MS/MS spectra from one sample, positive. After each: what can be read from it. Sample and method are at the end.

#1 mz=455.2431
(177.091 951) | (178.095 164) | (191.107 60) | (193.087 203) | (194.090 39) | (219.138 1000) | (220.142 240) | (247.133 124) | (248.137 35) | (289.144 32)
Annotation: Ion formula probably C27H35O6+. Observed at 405 s.
Peak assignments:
- m/z 177.091 C11H13O2+
- m/z 191.107 C12H15O2+
- m/z 193.087 C11H13O3+
- m/z 219.138 C14H19O2+
- m/z 247.133 C15H19O3+

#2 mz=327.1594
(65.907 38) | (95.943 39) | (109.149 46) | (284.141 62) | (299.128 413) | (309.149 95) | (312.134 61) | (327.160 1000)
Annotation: Ion C20H23O4+, likely [M+H]+ of C20H22O4; structure open. Observed at 411 s.
Chance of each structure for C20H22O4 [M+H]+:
- Uncinatone, CC1=C(C)C2=CC(=O)c3c(O)c4c(c(O)c3C2(C)CC1)OC(C)C4 10%
- none of these 90%
Peak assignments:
- m/z 284.141 C18H20O3+•
- m/z 299.128 C18H19O4+ (C2H4 lost)
- m/z 309.149 C20H21O3+ (H2O lost)
- m/z 327.160 precursor

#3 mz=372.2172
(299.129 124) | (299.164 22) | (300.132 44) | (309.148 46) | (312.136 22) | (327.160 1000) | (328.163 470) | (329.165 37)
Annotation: Ion formula probably C22H30NO4+. Observed at 404 s.
Peak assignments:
- m/z 299.129 C18H19O4+ (C4H11N lost)
- m/z 327.160 C20H23O4+ (C2H7N lost)

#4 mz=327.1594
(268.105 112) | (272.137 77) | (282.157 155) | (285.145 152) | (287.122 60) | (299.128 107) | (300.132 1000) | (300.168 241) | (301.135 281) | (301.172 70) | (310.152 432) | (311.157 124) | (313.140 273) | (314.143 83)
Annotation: Reads as metal adduct ion. Observed at 404 s.

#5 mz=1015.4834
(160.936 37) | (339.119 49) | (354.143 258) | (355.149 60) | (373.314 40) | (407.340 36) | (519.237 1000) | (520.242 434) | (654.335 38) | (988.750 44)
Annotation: Ion formula probably C58H72NaO14+. Observed at 409 s.
Peak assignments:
- m/z 339.119 C27H15+
- m/z 355.149 C28H19+
- m/z 519.237 C29H36NaO7+

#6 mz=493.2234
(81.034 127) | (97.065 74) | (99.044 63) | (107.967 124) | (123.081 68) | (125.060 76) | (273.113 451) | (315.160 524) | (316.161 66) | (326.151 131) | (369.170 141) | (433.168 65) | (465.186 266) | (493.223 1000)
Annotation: By mass alone: 125.060 C7H9O2+, 99.044 C5H7O2+, 97.065 C6H9O+, 81.034 C5H5O+. Observed at 401 s.

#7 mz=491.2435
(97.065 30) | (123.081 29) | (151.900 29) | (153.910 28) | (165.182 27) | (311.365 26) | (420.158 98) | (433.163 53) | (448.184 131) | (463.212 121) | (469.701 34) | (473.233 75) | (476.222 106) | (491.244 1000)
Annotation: Neutral losses: H2O to 473.233, C2H4 to 463.212. Observed at 414 s.

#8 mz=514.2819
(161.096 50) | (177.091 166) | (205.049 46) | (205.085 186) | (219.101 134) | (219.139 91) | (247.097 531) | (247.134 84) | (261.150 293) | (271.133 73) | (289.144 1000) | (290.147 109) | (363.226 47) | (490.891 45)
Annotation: [M+NH4]+ of C29H36O7; probably C=C(C)C(=O)OCCOCCOc1ccc(C(C)(C)c2ccc(OCCOC(=O)C(=C)C)cc2)cc1 or a near isomer. This scan alone may not settle the call. Observed at 403 s.
Chance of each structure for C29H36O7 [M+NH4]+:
- C=C(C)C(=O)OCCOCCOc1ccc(C(C)(C)c2ccc(OCCOC(=O)C(=C)C)cc2)cc1 32%
- none of these 68%
Peak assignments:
- m/z 161.096 C11H13O+
- m/z 177.091 C11H13O2+
- m/z 219.139 C14H19O2+
- m/z 247.097 C14H15O4+
- m/z 247.134 C15H19O3+
- m/z 261.150 C16H21O3+
- m/z 289.144 C17H21O4+

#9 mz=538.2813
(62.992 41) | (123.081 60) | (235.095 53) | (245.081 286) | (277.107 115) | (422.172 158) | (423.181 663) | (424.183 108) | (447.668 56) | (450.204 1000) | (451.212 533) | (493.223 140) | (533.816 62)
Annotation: Neutral losses: C2H7N to 493.223. Observed at 392 s.

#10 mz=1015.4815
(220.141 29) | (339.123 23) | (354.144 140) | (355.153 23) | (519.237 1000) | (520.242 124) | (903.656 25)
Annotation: Ion formula probably C58H72NaO14+. Observed at 409 s.
Peak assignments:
- m/z 354.144 C19H23NaO5+•
- m/z 519.237 C29H36NaO7+

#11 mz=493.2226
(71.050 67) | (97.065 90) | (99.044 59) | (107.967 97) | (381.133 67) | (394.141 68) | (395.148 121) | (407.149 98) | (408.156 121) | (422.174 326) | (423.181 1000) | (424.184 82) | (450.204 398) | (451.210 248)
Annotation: By mass alone: 97.065 C6H9O+, 71.050 C4H7O+. Observed at 392 s.

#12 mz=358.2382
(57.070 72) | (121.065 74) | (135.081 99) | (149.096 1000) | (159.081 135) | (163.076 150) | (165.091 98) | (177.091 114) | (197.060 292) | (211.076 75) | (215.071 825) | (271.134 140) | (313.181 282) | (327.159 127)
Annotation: Ion formula probably C22H32NO3+. Observed at 402 s.
Peak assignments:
- m/z 57.070 C4H9+
- m/z 121.065 C8H9O+
- m/z 135.081 C9H11O+
- m/z 149.096 C10H13O+
- m/z 159.081 C11H11O+
- m/z 163.076 C10H11O2+
- m/z 165.091 C10H13O2+
- m/z 177.091 C11H13O2+
- m/z 215.071 C13H11O3+
- m/z 271.134 C17H19O3+ (C5H13N lost)
- m/z 313.181 C20H25O3+ (C2H7N lost)

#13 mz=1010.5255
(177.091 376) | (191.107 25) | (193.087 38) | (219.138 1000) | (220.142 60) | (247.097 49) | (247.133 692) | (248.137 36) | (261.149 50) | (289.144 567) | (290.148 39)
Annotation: Ion formula probably C58H76NO14+. This ion alone may not settle the call. Observed at 408 s.
Peak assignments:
- m/z 177.091 C11H13O2+
- m/z 219.138 C14H19O2+
- m/z 247.097 C14H15O4+
- m/z 247.133 C15H19O3+
- m/z 261.149 C16H21O3+
- m/z 289.144 C17H21O4+

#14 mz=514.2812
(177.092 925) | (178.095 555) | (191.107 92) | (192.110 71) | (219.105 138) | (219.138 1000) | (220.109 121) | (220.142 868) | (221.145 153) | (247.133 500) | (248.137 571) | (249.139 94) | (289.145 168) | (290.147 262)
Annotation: [M+NH4]+ of C29H36O7; probably C=C(C)C(=O)OCCOCCOc1ccc(C(C)(C)c2ccc(OCCOC(=O)C(=C)C)cc2)cc1 or a near isomer. This scan alone may not settle the call. Observed at 407 s.
Chance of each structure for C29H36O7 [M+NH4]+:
- C=C(C)C(=O)OCCOCCOc1ccc(C(C)(C)c2ccc(OCCOC(=O)C(=C)C)cc2)cc1 36%
- none of these 64%
Peak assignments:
- m/z 177.092 C11H13O2+
- m/z 191.107 C12H15O2+
- m/z 219.105 C16H13N+•
- m/z 219.138 C14H19O2+
- m/z 247.133 C15H19O3+
- m/z 289.145 C17H21O4+

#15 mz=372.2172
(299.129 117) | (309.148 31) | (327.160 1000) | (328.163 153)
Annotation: Ion formula probably C22H30NO4+. Observed at 404 s.
Peak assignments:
- m/z 299.129 C18H19O4+ (C4H11N lost)
- m/z 327.160 C20H23O4+ (C2H7N lost)

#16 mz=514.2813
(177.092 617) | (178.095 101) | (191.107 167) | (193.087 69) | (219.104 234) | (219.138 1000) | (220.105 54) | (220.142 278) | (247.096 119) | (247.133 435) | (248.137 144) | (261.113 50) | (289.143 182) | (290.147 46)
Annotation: Ion formula probably C29H40NO7+. This scan alone may not settle the call. Observed at 411 s.
Peak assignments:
- m/z 177.092 C11H13O2+
- m/z 191.107 C12H15O2+
- m/z 193.087 C11H13O3+
- m/z 219.104 C16H13N+•
- m/z 219.138 C14H19O2+
- m/z 247.096 C14H15O4+
- m/z 247.133 C15H19O3+
- m/z 261.113 C15H17O4+
- m/z 289.143 C17H21O4+

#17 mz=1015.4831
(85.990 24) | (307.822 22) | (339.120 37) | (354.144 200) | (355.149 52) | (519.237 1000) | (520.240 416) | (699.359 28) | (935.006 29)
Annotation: Ion formula probably C58H72NaO14+. Observed at 408 s.
Peak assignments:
- m/z 354.144 C19H23NaO5+•
- m/z 519.237 C29H36NaO7+

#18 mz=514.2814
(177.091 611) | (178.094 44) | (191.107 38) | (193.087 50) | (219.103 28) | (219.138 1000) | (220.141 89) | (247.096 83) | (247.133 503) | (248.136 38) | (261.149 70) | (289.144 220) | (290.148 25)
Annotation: Ion formula probably C29H40NO7+. Observed at 409 s.
Chance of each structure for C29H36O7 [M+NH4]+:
- CCCc1c(OCCCOc2ccc(C(C)=O)c(O)c2CC2CC2)ccc2c1OC(C(=O)OC)CC2 4%
- C=CCc1c(OCCCOc2ccc3c(c2CCC)OC(C(=O)OC)CC3)ccc(C(C)=O)c1OC 4%
- CCCc1c(OCCCOc2ccc(C(C)=O)c(OC)c2CC2CC2)ccc2c1OC(C(=O)O)CC2 3%
- none of these 89%
Peak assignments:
- m/z 177.091 C11H13O2+
- m/z 193.087 C11H13O3+
- m/z 219.138 C14H19O2+
- m/z 247.133 C15H19O3+
- m/z 261.149 C16H21O3+
- m/z 289.144 C17H21O4+

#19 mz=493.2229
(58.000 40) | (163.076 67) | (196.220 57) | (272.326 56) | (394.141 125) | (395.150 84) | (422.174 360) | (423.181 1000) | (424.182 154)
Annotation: Tentative formulas, best first: C29H33O7+ (score 0.86, explains 70%). Under C29H33O7+: peaks explained: 423.181 C25H27O6+, 395.150 C23H23O6+, 163.076 C10H11O2+. Observed at 411 s.

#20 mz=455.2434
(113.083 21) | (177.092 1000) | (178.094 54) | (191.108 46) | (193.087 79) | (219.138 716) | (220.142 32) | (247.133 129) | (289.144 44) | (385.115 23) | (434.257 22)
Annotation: Ion formula probably C27H35O6+. Observed at 402 s.
Peak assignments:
- m/z 177.092 C11H13O2+
- m/z 191.108 C12H15O2+
- m/z 193.087 C11H13O3+
- m/z 219.138 C14H19O2+
- m/z 247.133 C15H19O3+
- m/z 289.144 C17H21O4+

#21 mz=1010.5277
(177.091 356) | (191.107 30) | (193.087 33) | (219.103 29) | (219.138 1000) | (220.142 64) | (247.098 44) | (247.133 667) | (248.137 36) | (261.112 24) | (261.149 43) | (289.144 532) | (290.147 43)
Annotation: Ion formula probably C58H76NO14+. This ion alone may not settle the call. Observed at 409 s.
Peak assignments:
- m/z 177.091 C11H13O2+
- m/z 219.138 C14H19O2+
- m/z 247.098 C14H15O4+
- m/z 247.133 C15H19O3+
- m/z 261.149 C16H21O3+
- m/z 289.144 C17H21O4+

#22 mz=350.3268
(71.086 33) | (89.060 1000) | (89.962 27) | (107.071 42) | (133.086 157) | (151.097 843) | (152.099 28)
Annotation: Tentatively 2-[2-(2-tridecoxyethoxy)ethoxy]ethanol, CCCCCCCCCCCCCOCCOCCOCCO or a related isomer (C19H40O4, [M+NH4]+). Class: Organooxygen compounds. Observed at 408 s.
Chance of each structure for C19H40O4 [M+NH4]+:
- 2-[2-(2-tridecoxyethoxy)ethoxy]ethanol, CCCCCCCCCCCCCOCCOCCOCCO 50%
- 2-[2-(2-tridecan-2-yloxyethoxy)ethoxy]ethanol, CCCCCCCCCCCC(C)OCCOCCOCCO 9%
- none of these 41%
Peak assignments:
- m/z 107.071 C4H11O3+
- m/z 151.097 C6H15O4+

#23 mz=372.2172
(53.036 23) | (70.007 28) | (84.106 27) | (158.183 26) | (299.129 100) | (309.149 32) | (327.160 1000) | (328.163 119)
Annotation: Ion formula probably C22H30NO4+. Observed at 409 s.
Peak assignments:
- m/z 299.129 C18H19O4+ (C4H11N lost)
- m/z 327.160 C20H23O4+ (C2H7N lost)

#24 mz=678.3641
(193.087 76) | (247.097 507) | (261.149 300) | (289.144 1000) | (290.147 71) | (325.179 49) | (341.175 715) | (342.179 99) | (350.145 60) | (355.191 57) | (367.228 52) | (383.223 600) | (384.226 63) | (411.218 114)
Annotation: Ion formula probably C39H52NO9+. Observed at 404 s.
Peak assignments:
- m/z 193.087 C11H13O3+
- m/z 247.097 C14H15O4+
- m/z 261.149 C16H21O3+
- m/z 289.144 C17H21O4+
- m/z 341.175 C21H25O4+
- m/z 350.145 C14H24NO9+
- m/z 355.191 C22H27O4+
- m/z 367.228 C24H31O3+
- m/z 383.223 C24H31O4+
- m/z 411.218 C25H31O5+

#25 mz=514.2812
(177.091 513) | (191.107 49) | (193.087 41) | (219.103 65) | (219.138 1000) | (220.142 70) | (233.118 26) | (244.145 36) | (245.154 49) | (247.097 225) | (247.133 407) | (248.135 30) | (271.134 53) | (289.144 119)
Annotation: Ion formula probably C29H40NO7+. Observed at 414 s.
Chance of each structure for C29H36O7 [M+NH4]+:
- CCCc1c(OCCCOc2ccc(C(C)=O)c(O)c2CC2CC2)ccc2c1OC(C(=O)OC)CC2 4%
- C=CCc1c(OCCCOc2ccc3c(c2CCC)OC(C(=O)OC)CC3)ccc(C(C)=O)c1OC 4%
- CCCc1c(OCCCOc2ccc(C(C)=O)c(OC)c2CC2CC2)ccc2c1OC(C(=O)O)CC2 3%
- none of these 89%
Peak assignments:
- m/z 177.091 C11H13O2+
- m/z 191.107 C12H15O2+
- m/z 193.087 C11H13O3+
- m/z 219.103 C13H15O3+
- m/z 219.138 C14H19O2+
- m/z 245.154 C16H21O2+
- m/z 247.097 C14H15O4+
- m/z 247.133 C15H19O3+
- m/z 271.134 C17H19O3+
- m/z 289.144 C17H21O4+

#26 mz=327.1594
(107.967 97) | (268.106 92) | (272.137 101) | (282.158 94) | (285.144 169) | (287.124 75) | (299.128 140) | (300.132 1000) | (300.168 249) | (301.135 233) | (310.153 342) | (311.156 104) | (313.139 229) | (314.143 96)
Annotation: Reads as metal adduct ion. Observed at 410 s.

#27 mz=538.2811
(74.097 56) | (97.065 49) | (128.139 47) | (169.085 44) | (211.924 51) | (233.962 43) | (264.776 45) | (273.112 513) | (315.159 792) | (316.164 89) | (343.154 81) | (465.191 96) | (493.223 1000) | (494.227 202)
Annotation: Neutral losses: C2H7N to 493.223. Tentative formulas, best first: C31H40NO7+ (score 0.73, explains 65%). Under C31H40NO7+: peaks explained: 493.223 C29H33O7+, 465.191 C27H29O7+, 343.154 C20H23O5+, 315.159 C19H23O4+, 273.112 C16H17O4+, 97.065 C6H9O+, 74.097 C4H12N+. Observed at 401 s.

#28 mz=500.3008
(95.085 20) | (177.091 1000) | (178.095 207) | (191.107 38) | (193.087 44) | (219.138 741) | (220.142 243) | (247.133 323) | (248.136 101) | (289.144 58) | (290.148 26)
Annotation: Ion formula probably C29H42NO6+. Observed at 402 s.
Peak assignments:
- m/z 177.091 C11H13O2+
- m/z 193.087 C11H13O3+
- m/z 219.138 C14H19O2+
- m/z 247.133 C15H19O3+
- m/z 289.144 C17H21O4+

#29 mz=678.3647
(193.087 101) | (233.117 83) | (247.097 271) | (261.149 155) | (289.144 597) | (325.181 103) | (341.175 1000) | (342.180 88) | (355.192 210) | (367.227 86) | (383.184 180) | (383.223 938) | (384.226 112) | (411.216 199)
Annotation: Ion formula probably C39H52NO9+. Observed at 410 s.
Peak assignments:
- m/z 193.087 C11H13O3+
- m/z 233.117 C14H17O3+
- m/z 247.097 C14H15O4+
- m/z 261.149 C16H21O3+
- m/z 289.144 C17H21O4+
- m/z 325.181 C21H25O3+
- m/z 341.175 C21H25O4+
- m/z 355.192 C22H27O4+
- m/z 367.227 C24H31O3+
- m/z 383.223 C24H31O4+
- m/z 411.216 C25H31O5+

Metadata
Organism: Homo sapiens
Acquired on: Q Exactive
Method: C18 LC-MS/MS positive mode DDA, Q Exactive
Treatment: peroxymonosulfate bleaching
Material: tooth crown (enamel and dentin)
Title: phase 3 300 human teeth samples
MassIVE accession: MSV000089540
